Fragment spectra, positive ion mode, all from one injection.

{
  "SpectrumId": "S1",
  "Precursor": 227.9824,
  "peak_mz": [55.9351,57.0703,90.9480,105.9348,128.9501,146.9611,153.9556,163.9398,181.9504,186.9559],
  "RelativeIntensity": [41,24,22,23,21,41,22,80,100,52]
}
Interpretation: Likely inorganic or metal-containing ion. Estimated probability 0.80. RT = 17.5 min

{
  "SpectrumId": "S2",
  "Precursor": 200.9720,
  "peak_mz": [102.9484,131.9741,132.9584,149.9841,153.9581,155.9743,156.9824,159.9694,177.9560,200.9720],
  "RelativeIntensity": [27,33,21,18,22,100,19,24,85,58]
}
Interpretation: Likely inorganic or metal-containing ion. Estimated probability 0.80. RT = 17.5 min

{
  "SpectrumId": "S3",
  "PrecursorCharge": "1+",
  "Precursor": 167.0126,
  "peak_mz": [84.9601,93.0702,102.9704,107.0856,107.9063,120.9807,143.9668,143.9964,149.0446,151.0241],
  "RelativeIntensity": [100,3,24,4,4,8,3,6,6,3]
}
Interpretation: Likely inorganic or metal-containing ion. Estimated probability 0.80. RT = 17.5 min

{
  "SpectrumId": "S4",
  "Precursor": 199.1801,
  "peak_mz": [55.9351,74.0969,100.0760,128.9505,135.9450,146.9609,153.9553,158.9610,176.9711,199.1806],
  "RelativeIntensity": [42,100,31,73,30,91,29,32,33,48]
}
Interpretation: Best ion formula, uncertain: C11H23N2O+. The call may need more than this one scan. Some main peaks are unassigned, so the spectrum may be mixed. RT = 17.5 min

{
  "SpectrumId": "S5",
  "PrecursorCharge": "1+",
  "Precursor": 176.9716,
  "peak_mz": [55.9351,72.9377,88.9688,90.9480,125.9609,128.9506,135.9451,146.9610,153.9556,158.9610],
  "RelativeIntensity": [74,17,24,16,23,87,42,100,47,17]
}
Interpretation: Likely inorganic or metal-containing ion. Estimated probability 0.80. RT = 17.5 min

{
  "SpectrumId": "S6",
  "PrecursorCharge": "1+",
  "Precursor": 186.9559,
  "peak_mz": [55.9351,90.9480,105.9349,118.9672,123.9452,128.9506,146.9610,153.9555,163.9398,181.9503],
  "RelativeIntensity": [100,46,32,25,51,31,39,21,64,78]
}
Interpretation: Likely inorganic or metal-containing ion. Estimated probability 0.80. RT = 17.5 min

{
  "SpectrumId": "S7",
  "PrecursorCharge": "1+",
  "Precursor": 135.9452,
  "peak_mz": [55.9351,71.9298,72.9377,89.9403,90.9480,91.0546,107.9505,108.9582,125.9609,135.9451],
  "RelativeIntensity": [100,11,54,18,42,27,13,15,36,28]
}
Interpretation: Likely inorganic or metal-containing ion. Estimated probability 0.80. RT = 17.5 min

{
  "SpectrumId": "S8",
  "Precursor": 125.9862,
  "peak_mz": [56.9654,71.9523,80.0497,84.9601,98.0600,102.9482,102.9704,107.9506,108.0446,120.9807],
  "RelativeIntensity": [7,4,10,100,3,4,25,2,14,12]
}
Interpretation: Reads as calcium adduct ion (CaC3H4NO2+). Estimated probability 0.65. RT = 17.5 min

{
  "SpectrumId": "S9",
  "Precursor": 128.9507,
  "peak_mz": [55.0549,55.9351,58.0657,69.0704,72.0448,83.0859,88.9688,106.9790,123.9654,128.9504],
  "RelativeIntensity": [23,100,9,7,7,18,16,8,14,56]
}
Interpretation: Not annotated. RT = 17.5 min

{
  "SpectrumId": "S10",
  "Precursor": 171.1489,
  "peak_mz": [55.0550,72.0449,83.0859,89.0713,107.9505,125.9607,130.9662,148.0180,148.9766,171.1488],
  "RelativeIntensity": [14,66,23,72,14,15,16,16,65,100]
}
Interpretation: Tentatively 3-Cyclohexyl-1,1-dimethylurea, CN(C)C(=O)NC1CCCCC1 or a related isomer (C9H18N2O, [M+H]+). Estimated probability 0.58. RT = 17.5 min.
Possible structures for C9H18N2O [M+H]+ (probability): 3-Cyclohexyl-1,1-dimethylurea, CN(C)C(=O)NC1CCCCC1 28%; not listed 72%
Peak assignments: 55.0550 = C4H7+; 72.0449 = C3H6NO+ loss of C6H13N; 83.0859 = C6H11+ loss of C3H8N2O; 89.0713 = C3H9N2O+ loss of C6H10; 171.1488 = C9H19N2O+ (precursor)

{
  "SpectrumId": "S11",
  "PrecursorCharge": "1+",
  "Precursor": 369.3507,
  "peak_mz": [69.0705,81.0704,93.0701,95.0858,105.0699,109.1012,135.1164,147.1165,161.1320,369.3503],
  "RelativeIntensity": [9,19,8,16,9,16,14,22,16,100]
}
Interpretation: No annotation. RT = 17.5 min

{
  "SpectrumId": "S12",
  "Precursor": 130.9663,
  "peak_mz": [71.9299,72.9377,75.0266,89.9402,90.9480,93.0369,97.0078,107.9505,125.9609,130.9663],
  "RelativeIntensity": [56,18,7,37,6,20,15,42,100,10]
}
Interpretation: Likely inorganic or metal-containing ion. Estimated probability 0.80. RT = 17.5 min

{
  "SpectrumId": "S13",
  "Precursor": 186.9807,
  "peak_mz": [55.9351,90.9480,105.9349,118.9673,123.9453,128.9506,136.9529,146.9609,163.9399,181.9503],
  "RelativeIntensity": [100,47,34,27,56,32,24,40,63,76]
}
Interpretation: Likely inorganic or metal-containing ion. Estimated probability 0.80. RT = 17.5 min

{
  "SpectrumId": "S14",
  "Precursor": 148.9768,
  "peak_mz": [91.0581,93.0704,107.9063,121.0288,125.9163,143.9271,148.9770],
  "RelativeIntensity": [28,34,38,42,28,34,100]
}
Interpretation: Likely inorganic or metal-containing ion. A better scan would help confirm this. Estimated probability 0.74. RT = 17.5 min

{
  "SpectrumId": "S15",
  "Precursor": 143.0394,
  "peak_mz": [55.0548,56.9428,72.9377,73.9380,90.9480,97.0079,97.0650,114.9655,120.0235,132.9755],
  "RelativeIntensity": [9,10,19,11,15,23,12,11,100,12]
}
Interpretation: Not annotated. RT = 17.5 min

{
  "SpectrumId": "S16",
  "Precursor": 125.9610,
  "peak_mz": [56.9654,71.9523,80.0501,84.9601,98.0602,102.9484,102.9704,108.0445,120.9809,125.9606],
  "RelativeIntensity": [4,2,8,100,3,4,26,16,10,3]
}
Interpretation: Likely inorganic or metal-containing ion. Estimated probability 0.80. RT = 17.5 min

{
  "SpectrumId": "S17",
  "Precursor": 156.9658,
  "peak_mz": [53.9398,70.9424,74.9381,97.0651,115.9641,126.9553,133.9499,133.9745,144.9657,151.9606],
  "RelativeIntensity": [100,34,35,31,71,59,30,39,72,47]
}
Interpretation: Likely inorganic or metal-containing ion. Estimated probability 0.80. RT = 17.5 min

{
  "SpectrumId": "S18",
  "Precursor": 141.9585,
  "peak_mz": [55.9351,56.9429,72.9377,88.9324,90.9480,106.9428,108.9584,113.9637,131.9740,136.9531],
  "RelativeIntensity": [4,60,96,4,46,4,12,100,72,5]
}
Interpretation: Likely inorganic or metal-containing ion. Estimated probability 0.80. RT = 17.5 min

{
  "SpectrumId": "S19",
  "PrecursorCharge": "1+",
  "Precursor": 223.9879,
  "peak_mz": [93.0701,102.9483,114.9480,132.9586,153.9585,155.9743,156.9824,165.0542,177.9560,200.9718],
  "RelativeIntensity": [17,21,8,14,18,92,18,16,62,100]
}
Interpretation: Likely inorganic or metal-containing ion. Estimated probability 0.80. RT = 17.5 min

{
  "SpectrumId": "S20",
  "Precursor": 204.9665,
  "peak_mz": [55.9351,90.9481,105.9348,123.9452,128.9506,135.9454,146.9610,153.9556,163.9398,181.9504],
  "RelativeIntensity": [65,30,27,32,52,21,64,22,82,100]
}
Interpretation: Likely inorganic or metal-containing ion. Estimated probability 0.80. RT = 17.5 min

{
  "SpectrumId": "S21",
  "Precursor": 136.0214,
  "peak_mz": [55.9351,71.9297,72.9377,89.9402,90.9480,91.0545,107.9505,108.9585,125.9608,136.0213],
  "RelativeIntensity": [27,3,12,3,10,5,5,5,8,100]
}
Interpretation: Likely inorganic or metal-containing ion. Estimated probability 0.80. RT = 17.5 min

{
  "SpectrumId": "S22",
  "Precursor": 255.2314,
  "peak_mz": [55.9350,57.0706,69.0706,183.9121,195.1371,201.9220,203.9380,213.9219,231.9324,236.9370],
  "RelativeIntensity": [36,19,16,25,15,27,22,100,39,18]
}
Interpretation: Composition C16H31O2+; not identified further. Some main peaks are unassigned, so the spectrum may be mixed. RT = 17.5 min

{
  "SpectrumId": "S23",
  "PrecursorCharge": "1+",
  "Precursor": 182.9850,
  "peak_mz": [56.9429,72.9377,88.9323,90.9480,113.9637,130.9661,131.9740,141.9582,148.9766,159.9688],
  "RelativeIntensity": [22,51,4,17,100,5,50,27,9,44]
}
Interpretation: Likely inorganic or metal-containing ion. Estimated probability 0.80. RT = 17.6 min

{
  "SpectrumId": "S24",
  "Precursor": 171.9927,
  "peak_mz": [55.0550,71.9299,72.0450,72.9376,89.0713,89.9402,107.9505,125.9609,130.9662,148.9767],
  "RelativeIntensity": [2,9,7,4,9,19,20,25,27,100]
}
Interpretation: Likely inorganic or metal-containing ion. Estimated probability 0.80. RT = 17.6 min

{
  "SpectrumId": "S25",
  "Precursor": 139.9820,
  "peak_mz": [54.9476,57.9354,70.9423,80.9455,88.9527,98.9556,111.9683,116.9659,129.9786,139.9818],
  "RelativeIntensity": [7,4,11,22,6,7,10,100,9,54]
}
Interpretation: Likely inorganic or metal-containing ion. Estimated probability 0.80. RT = 17.6 min

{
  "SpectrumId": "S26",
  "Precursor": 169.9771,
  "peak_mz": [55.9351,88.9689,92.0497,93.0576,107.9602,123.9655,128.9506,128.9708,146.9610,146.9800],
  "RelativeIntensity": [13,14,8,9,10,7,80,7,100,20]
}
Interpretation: Likely inorganic or metal-containing ion. Estimated probability 0.80. RT = 17.6 min

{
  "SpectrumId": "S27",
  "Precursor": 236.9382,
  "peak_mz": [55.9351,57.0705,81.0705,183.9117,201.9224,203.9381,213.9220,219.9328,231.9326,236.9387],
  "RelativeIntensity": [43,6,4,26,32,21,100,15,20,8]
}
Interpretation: Likely inorganic or metal-containing ion. Estimated probability 0.80. RT = 17.6 min

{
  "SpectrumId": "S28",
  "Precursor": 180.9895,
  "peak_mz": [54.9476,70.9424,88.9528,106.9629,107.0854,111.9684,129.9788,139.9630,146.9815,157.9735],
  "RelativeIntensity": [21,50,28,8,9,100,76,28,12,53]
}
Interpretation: Likely inorganic or metal-containing ion. Estimated probability 0.80. RT = 17.6 min

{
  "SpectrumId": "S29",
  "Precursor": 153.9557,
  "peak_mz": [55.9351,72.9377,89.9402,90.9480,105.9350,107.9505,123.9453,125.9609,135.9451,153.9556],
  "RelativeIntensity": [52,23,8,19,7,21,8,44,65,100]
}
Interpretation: Likely inorganic or metal-containing ion. Estimated probability 0.80. RT = 17.6 min

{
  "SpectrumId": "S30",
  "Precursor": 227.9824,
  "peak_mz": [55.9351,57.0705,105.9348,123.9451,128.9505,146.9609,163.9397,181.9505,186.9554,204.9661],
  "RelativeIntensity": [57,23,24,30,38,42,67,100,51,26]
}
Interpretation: Likely inorganic or metal-containing ion. Estimated probability 0.80. RT = 17.6 min

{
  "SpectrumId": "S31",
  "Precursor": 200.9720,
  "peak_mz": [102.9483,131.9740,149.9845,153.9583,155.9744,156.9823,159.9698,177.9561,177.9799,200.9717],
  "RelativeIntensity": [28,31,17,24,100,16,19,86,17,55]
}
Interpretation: Likely inorganic or metal-containing ion. Estimated probability 0.80. RT = 17.6 min

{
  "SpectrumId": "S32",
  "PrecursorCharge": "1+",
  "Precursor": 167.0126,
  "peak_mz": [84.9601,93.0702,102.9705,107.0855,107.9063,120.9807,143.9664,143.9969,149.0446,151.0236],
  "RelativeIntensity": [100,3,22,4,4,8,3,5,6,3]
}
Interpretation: Likely inorganic or metal-containing ion. Estimated probability 0.80. RT = 17.6 min

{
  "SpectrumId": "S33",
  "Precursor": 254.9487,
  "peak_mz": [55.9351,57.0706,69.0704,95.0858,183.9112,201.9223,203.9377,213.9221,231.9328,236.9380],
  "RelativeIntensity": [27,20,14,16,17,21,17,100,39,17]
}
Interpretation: Likely inorganic or metal-containing ion. Estimated probability 0.80. RT = 17.6 min

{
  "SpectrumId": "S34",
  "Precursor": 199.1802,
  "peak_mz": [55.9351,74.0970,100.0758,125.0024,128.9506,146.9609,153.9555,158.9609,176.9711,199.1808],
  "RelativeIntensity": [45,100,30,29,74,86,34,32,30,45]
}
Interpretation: Best ion formula, uncertain: C11H23N2O+. The call may need more than this one scan. Some main peaks are unassigned, so the spectrum may be mixed. RT = 17.6 min

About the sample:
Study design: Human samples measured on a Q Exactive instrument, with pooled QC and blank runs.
Run type: blank
Method: Q Exactive
Title: data grenoble-08-06-2020-blabla
